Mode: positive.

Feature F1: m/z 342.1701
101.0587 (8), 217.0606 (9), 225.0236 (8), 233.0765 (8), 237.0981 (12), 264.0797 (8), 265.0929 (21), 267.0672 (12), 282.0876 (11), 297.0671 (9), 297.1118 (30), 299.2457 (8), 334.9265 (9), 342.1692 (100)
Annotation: Ion formula C20H24NO4+; adduct and structure open. Observed at 2.4 min.

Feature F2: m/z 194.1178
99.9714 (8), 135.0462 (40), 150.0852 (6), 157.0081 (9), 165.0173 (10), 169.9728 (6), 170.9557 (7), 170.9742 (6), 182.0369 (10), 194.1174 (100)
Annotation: Tentative composition C11H16NO2+. Observed at 3.3 min.

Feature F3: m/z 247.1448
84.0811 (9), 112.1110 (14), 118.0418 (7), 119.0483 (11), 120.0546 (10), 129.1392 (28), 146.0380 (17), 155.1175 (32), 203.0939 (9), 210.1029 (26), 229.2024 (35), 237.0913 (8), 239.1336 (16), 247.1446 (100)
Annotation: Tentative composition C14H19N2O2+. A better scan would help confirm this. Observed at 2.5 min.

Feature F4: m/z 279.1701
86.0975 (18, C5H12N+), 120.0811 (100, C8H10N+), 121.0800 (13), 132.1031 (13, C6H14NO2+), 142.0585 (8), 166.0841 (13), 173.0581 (12), 173.1044 (10), 205.0832 (9), 235.0107 (10), 237.0266 (10), 245.1256 (10), 249.0174 (9), 279.1708 (16, C15H23N2O3+ (precursor))
Annotation: Ion C15H23N2O3+, likely [M+H]+ of C15H22N2O3; structure open. Likely class: Carboxylic acids and derivatives. (p = 0.81). Observed at 2.5 min.

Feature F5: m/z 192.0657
128.0490 (9, C9H6N+ loss of CH2O2 + H2O), 146.0601 (100, C9H8NO+ loss of CH2O2), 147.0641 (6), 174.0559 (33, C10H8NO2+ loss of H2O), 175.0573 (2), 192.0665 (19, C10H10NO3+ (precursor))
Annotation: [M+H]+ of C10H9NO3, probably (2-oxo-2,3-dihydro-1H-indol-3-yl)acetic acid, O=C(O)CC1C(O)=Nc2ccccc21. Likely class: Indoles and derivatives. (p = 0.78). Observed at 2.2 min.
Structure candidates for C10H9NO3 [M+H]+, most likely first: (2-oxo-2,3-dihydro-1H-indol-3-yl)acetic acid, O=C(O)CC1C(O)=Nc2ccccc21, p=78%; 4-hydroxy-1,2-dihydroquinoline-2-carboxylic acid, O=C(O)C1C=C(O)c2ccccc2N1, p=3%; something else, p=19%

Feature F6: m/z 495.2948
147.0441 (63, C9H7O2+), 155.1178 (10, C8H15N2O+), 204.1077 (12), 229.1944 (11, C17H25+), 251.0721 (14, C16H11O3+), 265.0848 (17), 275.1734 (20), 349.2583 (17, C19H33N4O2+), 375.2394 (14, C20H31N4O3+), 432.5069 (11), 468.9455 (10), 492.2656 (11), 493.2824 (92), 495.2963 (100, C28H39N4O4+ (precursor))
Annotation: Ion C28H39N4O4+, likely [M+H]+ of C28H38N4O4; structure open. A better scan would help confirm this. (p = 0.70). Observed at 2.3 min.
Structure candidates for C28H38N4O4 [M+H]+, most likely first: O=C1CC2NCCCNCCCCN(CCCN1)C(=O)CCc1ccc(O)c(c1)Oc1ccc2cc1 (in silico), p=11%; something else, p=89%

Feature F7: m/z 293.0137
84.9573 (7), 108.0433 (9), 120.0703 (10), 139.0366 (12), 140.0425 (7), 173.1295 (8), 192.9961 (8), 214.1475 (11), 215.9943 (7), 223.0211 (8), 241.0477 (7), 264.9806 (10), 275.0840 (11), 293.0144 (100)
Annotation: Tentative composition C9H10N4NaO2S2+. A better scan would help confirm this. Observed at 2.2 min.

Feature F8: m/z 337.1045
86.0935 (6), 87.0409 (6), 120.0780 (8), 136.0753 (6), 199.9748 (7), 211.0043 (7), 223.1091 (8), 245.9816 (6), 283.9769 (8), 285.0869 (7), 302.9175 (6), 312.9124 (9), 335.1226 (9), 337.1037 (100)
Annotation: Ion formula C18H18NaO5+; adduct and structure open. This ion alone may not settle the call. Observed at 2.9 min.

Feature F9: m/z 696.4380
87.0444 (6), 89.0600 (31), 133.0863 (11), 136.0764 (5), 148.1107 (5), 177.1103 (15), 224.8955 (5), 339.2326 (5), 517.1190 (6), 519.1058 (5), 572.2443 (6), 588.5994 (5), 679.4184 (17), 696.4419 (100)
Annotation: [M+NH4]+ of C30H62O16, probably HO-PEG15-OH, OCCOCCOCCOCCOCCOCCOCCOCCOCCOCCOCCOCCOCCOCCOCCO. Observed at 3.0 min.

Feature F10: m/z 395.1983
87.9621 (7), 211.1013 (7), 212.1089 (20), 225.1143 (6), 226.1234 (13, C15H16NO+), 227.1269 (6), 271.1207 (100), 272.1261 (38), 273.1309 (6), 363.2006 (6), 370.1791 (11), 376.2627 (7), 393.1816 (38), 395.1967 (64, C23H27N2O4+ (precursor))
Annotation: Ion C23H27N2O4+, likely [M+H]+ of C23H26N2O4; structure open. A better scan would help confirm this. (p = 0.71). Observed at 3.0 min.

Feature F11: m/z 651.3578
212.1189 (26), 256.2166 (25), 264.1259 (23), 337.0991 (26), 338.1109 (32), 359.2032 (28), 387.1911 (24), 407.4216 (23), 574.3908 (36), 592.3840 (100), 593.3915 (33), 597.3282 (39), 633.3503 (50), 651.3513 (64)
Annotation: Mass differences fit H2O to 633.3503, 3 H2O to 597.3282. No confident formula. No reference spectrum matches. Observed at 3.2 min.

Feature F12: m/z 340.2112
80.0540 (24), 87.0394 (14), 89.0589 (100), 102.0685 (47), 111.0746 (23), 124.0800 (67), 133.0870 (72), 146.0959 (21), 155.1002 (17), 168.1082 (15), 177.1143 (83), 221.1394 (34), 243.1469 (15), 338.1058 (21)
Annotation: Fragments with one fitting formula: 89.0589 C4H9O2+. Commonly read as 89.0589 (polyethylene glycol unit), though other structures fit. Ranked ion formulas (unconfirmed): C18H30NO5+ (score 0.50, explains 51%). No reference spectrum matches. Observed at 3.0 min.

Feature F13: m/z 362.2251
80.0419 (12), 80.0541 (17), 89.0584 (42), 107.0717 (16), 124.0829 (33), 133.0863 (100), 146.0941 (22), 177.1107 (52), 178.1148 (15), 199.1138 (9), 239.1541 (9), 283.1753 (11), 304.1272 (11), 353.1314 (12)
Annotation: No confident formula. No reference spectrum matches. Observed at 3.0 min.

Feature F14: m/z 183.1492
84.9585 (8), 85.0633 (7), 97.9665 (14), 112.9929 (6), 113.9651 (9), 142.0469 (6), 156.1383 (100, C9H18NO+ loss of HCN), 158.9957 (6), 159.9731 (25), 161.1000 (11), 170.0030 (10), 173.0708 (9), 179.9565 (6), 183.1495 (47, C10H19N2O+ (precursor))
Annotation: Tentative composition C10H19N2O+. (p = 0.55). Observed at 3.0 min.

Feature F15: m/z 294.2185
121.0628 (5), 147.0531 (5), 149.0562 (6), 206.0797 (5), 206.1169 (46, C12H16NO2+ loss of C4H12N2), 207.1233 (13), 217.1109 (4), 223.1465 (10), 240.1070 (4), 253.0162 (4), 277.1927 (8, C16H25N2O2+ loss of NH3), 278.1935 (7), 292.0511 (4), 294.2182 (100, C16H28N3O2+ (precursor))
Annotation: Tentative composition C16H28N3O2+. (p = 0.53). Observed at 2.7 min.

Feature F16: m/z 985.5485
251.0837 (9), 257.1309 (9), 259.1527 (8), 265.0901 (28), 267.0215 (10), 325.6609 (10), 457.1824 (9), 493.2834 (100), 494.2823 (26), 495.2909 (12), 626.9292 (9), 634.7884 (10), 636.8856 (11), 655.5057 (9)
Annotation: Tentative composition C56H73N8O8+. This ion alone may not settle the call. (p = 0.72). Observed at 2.5 min.

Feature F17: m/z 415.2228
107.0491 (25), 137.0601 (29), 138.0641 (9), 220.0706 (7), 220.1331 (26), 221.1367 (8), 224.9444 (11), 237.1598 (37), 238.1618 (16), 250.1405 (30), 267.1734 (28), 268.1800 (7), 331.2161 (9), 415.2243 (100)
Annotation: Ion formula C23H31N2O5+; adduct and structure open. A better scan would help confirm this. Observed at 3.1 min.

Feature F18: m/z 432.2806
89.0591 (37, C4H9O2+ (piece *CCOCCO)), 133.0853 (33, C6H13O3+ (piece *CCOCCOCCO)), 134.0867 (2), 177.1126 (17, C8H17O4+ (piece *CCOCCOCCOCCO)), 221.1404 (4), 283.1754 (3), 327.2021 (3), 371.2253 (4), 415.2543 (100, C18H39O10+ loss of NH3), 416.2576 (20), 417.2632 (3), 432.2807 (34, C18H42NO10+ (precursor))
Annotation: [M+NH4]+ of C18H38O10, probably Nonaethylene glycol, OCCOCCOCCOCCOCCOCCOCCOCCOCCO. Likely class: Organooxygen compounds. (p = 0.87). Observed at 2.4 min.
Structure candidates for C18H38O10 [M+NH4]+, most likely first: Nonaethylene glycol, OCCOCCOCCOCCOCCOCCOCCOCCOCCO, p=87%; something else, p=13%

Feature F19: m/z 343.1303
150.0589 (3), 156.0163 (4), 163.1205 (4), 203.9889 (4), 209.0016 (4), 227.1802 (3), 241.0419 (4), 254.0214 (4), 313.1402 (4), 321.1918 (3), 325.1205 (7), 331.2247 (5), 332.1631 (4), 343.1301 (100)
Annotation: Tentative composition C18H19N2O5+. A better scan would help confirm this. Observed at 2.3 min.

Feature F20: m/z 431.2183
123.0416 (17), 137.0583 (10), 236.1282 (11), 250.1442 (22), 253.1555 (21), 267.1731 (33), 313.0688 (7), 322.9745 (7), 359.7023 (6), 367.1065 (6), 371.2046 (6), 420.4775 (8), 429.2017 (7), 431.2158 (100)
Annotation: Tentative composition C23H31N2O6+. Observed at 2.8 min.

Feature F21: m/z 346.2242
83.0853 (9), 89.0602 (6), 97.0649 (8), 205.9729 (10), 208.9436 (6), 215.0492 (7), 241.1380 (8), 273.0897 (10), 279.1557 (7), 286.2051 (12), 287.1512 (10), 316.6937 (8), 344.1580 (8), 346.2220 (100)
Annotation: Tentative composition C17H32NO6+. A better scan would help confirm this. Observed at 2.9 min.

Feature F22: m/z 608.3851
87.0431 (6, C4H7O2+), 89.0590 (35, C4H9O2+ (piece *CCOCCO)), 133.0863 (38, C6H13O3+ (piece *CCOCCOCCO)), 150.0924 (2, C9H12NO+), 175.0928 (3), 177.1117 (23, C8H17O4+ (piece *CCOCCOCCOCCO)), 200.0869 (2), 221.1295 (2), 353.2173 (3), 417.6553 (2), 591.3564 (48, C26H55O14+ loss of NH3), 592.3577 (9), 593.3571 (4), 608.3837 (100, C26H58NO14+ (precursor))
Annotation: [M+NH4]+ of C26H54O14, probably HO-PEG13-OH, OCCOCCOCCOCCOCCOCCOCCOCCOCCOCCOCCOCCOCCO. Likely class: Organooxygen compounds. (p = 0.83). Observed at 2.8 min.
Structure candidates for C26H54O14 [M+NH4]+, most likely first: HO-PEG13-OH, OCCOCCOCCOCCOCCOCCOCCOCCOCCOCCOCCOCCOCCO, p=83%; something else, p=17%

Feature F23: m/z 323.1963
86.0953 (6, C5H12N+), 134.0967 (5, C9H12N+), 146.0586 (6), 148.1115 (100, C10H14N+), 149.1163 (18), 217.1223 (6, C14H17O2+), 234.9041 (6), 263.1177 (6), 274.9656 (6), 275.9803 (7), 278.9093 (5), 280.1599 (6), 286.1815 (6), 323.1958 (34, C17H27N2O4+ (precursor))
Annotation: Tentative composition C17H27N2O4+. (p = 0.53). Observed at 2.1 min.

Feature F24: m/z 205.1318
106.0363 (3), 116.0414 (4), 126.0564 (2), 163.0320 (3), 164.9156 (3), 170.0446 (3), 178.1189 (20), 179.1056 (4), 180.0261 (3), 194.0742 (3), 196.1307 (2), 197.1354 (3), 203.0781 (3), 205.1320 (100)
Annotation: Ion formula C10H18N2NaO+; adduct and structure open. A better scan would help confirm this. Observed at 3.0 min.

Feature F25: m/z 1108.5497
115.0386 (8, C5H7O3+), 255.2150 (24), 301.1226 (9, C21H17O2+), 738.1802 (10), 942.9057 (11), 1030.5366 (10), 1031.5294 (10, C47H83O24+ loss of C5H3N), 1048.4462 (9), 1048.5272 (59, C50H82NO22+ loss of C2H4O2), 1049.4557 (9), 1049.5508 (27, C51H85O22+ loss of CHNO2), 1050.5197 (9, C49H80NO23+ loss of C3H6O), 1091.5529 (17), 1108.5516 (100, C52H86NO24+ (precursor))
Annotation: Tentative composition C52H86NO24+. A better scan would help confirm this. (p = 0.73). Observed at 3.2 min.

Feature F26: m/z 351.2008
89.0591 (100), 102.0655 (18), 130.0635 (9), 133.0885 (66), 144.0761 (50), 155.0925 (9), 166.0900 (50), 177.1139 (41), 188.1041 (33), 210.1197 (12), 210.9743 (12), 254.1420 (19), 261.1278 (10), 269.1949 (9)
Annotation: Fragments with one fitting formula: 144.0761 C5H10N3O2+, 102.0655 C3H8N3O+, 89.0591 C4H9O2+. Commonly read as 89.0591 (polyethylene glycol unit), though other structures fit. No confident formula. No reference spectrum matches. Observed at 3.0 min.

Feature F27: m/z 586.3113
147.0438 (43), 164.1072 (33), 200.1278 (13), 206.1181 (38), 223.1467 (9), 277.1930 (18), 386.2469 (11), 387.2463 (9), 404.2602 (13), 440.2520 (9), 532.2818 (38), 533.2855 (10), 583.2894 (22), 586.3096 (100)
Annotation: Mass differences fit 3 H2O to 532.2818, C6H10O4 to 440.2520. No confident formula. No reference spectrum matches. Observed at 2.8 min.

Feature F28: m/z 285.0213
86.0960 (4), 92.0479 (22), 108.0441 (35, C6H6NO+), 110.0601 (10, C6H8NO+), 120.0542 (5), 150.0613 (4), 156.0120 (100, C6H6NO2S+), 157.0137 (6), 158.0050 (4), 158.0785 (4), 164.0215 (4, C4H7ClN3O2+), 205.0607 (5), 229.1214 (5), 285.0187 (39, C10H10ClN4O2S+ (precursor))
Annotation: Tentatively Sulfachloropyridazine, Nc1ccc(S(=O)(=O)Nc2ccc(Cl)nn2)cc1 (C10H9ClN4O2S, [M+H]+). Likely class: Benzene and substituted derivatives. A better scan would help confirm this. (p = 0.54). Observed at 2.5 min.
Structure candidates for C10H9ClN4O2S [M+H]+, most likely first: Sulfachloropyridazine, Nc1ccc(S(=O)(=O)Nc2ccc(Cl)nn2)cc1, p=54%; Sulfaclozine, Nc1ccc(S(=O)(=O)Nc2cncc(Cl)n2)cc1, p=33%; sulfachlorpyrazine, Nc1ccc(S(=O)(=O)Nc2cnc(Cl)cn2)cc1, p=3%; something else, p=10%

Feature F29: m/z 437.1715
148.1132 (11, C10H14N+), 177.1155 (9), 180.1116 (13), 210.1199 (14), 325.1084 (9, C19H17O5+), 348.1038 (10, C24H14NO2+ loss of H11NO4), 349.0723 (17, C20H13O6+ loss of C4H12N2), 366.0960 (13, C20H16NO6+ loss of C4H9N), 378.0993 (20, C21H16NO6+ loss of C3H9N), 380.6576 (9), 385.9702 (9), 420.1442 (35, C24H22NO6+ loss of NH3), 421.1635 (11), 437.1689 (100, C24H25N2O6+ (precursor))
Annotation: Tentative composition C24H25N2O6+. A better scan would help confirm this. (p = 0.70). Observed at 3.2 min.

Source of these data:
Organism or sample type: Homo sapiens
Mass spectrometer: impact
Study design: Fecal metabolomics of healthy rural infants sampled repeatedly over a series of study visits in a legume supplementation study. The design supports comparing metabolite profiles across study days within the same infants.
Time: day 18
Material: feces
Clinical group: healthy
Extract: ethanol-water (9:1)
Method: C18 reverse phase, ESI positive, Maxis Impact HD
Study: Malawi Legume Study
